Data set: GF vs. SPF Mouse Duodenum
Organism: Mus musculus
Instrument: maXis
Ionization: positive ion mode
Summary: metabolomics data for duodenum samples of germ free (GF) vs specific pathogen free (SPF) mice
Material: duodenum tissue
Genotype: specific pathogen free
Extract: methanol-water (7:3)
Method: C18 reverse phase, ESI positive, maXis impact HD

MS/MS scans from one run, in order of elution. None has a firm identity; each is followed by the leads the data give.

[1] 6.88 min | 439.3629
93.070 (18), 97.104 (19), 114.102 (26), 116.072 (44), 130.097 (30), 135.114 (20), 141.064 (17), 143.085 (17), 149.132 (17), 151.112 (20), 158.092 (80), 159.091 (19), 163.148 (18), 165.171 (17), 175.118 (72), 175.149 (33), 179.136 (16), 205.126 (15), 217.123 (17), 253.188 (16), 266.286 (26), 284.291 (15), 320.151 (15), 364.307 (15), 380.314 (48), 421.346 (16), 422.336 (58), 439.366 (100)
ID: Assigned ions: 422.336 C24H44N3O3+, 159.091 C10H11N2+, 158.092 C6H12N3O2+, 151.112 C10H15O+, 130.097 C5H12N3O+, 114.102 C5H12N3+. Ion formula C24H47N4O3+; adduct and structure open.

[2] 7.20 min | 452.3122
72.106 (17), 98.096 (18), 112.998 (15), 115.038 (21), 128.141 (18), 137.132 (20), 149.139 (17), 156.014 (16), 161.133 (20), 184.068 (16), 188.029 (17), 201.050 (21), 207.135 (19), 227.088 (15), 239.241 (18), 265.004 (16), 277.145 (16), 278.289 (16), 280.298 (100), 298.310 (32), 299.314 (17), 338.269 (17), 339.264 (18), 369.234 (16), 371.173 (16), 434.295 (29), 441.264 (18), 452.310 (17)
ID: Low-mass fragments fit 161.133 C12H17+, 149.139 C5H17N4O+, 137.132 C10H17+.

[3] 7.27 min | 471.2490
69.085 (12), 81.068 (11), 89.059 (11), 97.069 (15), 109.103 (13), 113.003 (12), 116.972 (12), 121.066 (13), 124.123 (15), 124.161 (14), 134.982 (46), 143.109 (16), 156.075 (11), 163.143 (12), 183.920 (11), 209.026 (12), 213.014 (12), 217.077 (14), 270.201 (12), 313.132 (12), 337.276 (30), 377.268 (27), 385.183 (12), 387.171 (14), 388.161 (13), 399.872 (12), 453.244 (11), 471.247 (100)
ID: Ion formula probably C22H41NaO7P+. This ion alone may not settle the call.

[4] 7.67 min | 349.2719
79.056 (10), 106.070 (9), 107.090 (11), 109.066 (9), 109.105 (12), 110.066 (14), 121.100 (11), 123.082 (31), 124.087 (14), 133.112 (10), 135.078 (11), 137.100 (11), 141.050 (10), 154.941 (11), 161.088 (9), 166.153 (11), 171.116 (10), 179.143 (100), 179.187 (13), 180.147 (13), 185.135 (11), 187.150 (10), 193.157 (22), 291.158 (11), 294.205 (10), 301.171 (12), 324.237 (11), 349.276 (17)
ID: Unknown.

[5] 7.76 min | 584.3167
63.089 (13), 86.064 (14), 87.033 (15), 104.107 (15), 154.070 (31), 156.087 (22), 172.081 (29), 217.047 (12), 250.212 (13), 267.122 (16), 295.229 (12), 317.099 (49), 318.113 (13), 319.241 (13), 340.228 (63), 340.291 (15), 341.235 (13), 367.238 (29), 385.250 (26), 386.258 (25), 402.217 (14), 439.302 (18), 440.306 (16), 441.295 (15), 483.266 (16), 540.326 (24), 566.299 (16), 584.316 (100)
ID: Mass differences fit CO2 to 540.326. Low-mass fragments fit 104.107 C5H14NO+.

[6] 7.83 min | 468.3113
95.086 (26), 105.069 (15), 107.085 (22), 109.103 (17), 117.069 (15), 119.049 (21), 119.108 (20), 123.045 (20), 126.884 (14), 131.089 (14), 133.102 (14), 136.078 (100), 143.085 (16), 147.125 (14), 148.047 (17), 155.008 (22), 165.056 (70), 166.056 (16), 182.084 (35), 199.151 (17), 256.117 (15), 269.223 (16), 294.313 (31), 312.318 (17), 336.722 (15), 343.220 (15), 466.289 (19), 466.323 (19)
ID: Ion formula C29H42NO4+; adduct and structure open. Some main peaks are unassigned, so the spectrum may be mixed.

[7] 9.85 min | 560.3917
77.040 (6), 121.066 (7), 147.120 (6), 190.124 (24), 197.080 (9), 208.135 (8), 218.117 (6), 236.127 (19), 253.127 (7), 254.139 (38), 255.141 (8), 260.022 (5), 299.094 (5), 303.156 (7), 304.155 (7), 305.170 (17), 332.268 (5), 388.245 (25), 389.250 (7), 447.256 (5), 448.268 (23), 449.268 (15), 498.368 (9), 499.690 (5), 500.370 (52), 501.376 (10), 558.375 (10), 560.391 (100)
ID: Peaks explained: 500.370 C29H51NNaO4+, 388.245 C21H35NNaO4+, 254.139 C13H20NO4+. Ion C31H55NNaO6+, likely [M+Na]+ of C31H55NO6; structure open.

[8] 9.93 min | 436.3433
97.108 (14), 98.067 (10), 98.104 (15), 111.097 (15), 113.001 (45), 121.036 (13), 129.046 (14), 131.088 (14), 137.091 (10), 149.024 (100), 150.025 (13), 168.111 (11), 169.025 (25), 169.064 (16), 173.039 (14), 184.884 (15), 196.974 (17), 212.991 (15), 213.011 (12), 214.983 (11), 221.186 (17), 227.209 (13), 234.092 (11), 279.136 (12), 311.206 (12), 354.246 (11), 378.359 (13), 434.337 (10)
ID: Ion formula probably C26H46NO4+. This scan alone may not settle the call. Some main peaks are unassigned, so the spectrum may be mixed.

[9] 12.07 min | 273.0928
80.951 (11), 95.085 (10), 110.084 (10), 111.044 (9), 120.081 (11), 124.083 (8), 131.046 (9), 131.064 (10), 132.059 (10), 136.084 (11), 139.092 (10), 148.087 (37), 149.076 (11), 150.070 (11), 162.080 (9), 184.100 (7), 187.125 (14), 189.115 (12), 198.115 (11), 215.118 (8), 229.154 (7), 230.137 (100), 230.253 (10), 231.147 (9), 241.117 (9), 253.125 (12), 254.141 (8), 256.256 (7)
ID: Low-mass fragments fit 95.085 C7H11+.

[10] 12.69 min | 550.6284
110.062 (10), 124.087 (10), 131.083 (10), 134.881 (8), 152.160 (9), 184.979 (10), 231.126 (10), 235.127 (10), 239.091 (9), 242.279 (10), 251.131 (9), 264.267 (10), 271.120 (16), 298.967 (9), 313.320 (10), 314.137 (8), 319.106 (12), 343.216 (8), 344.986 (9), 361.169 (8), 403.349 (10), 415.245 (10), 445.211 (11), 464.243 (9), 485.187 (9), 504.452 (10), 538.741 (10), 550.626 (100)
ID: Ion formula probably C38H80N+.

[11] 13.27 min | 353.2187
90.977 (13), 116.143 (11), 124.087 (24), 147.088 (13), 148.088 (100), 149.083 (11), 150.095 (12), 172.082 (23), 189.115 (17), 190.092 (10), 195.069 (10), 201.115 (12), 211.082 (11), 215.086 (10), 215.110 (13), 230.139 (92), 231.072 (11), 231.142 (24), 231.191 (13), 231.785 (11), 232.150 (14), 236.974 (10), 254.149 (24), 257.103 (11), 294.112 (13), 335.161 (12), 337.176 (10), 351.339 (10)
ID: Low-mass fragments fit 124.087 C6H10N3+, 116.143 C7H18N+.
